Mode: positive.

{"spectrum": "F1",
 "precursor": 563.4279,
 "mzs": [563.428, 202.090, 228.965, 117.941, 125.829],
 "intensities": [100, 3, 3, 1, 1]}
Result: Best ion formula, uncertain: C32H60NaO6+. A better scan would help confirm this. It comes off at 348 s. Energy setting: 23.

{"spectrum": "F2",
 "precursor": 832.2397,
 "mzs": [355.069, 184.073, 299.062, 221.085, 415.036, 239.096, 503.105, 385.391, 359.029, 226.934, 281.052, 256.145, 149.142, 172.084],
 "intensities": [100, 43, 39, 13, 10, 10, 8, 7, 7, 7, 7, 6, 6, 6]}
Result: Reads as siloxane background ion. (p = 0.95). It comes off at 348 s. Energy setting: 23.

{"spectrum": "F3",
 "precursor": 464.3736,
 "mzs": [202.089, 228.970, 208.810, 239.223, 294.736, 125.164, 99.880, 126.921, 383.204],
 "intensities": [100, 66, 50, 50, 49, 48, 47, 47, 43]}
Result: Best ion formula, uncertain: C28H50NO4+. A better scan would help confirm this. Much of the strong signal is not assigned to this ion. It comes off at 348 s. Energy setting: 23.

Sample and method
Species: Homo sapiens
Instrument: Thermo Orbitrap Exploris 240
Material: cultured fibroblast cells
Treatment: mock infection
Time: 48 hours post infection
Strain: HFF-hTERT fibroblasts
Sample: chromatography: Reversed phase; Phenomenex Kinetex C18 (100 x 2.1mm,2.6um); infection status: Uninfected
Study: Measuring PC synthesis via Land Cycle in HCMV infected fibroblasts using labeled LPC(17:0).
